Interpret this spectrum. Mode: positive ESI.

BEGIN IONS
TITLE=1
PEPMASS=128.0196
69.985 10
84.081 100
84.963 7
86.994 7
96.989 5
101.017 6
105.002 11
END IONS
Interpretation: Likely inorganic or metal-containing ion. A better scan would help confirm this. Estimated probability 0.61. Eluted at 0.2 min.

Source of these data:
Sample origin: Homo sapiens
Instrument: maXis
Study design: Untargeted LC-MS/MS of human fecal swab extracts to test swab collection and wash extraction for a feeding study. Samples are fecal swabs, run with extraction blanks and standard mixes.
Sample: material: feces (swab extract); method: C18 RP-UHPLC, positive ESI, Bruker maXis Impact HD; extract: 90% ethanol, resuspended in 50% methanol
Dataset: feeding study
Accession: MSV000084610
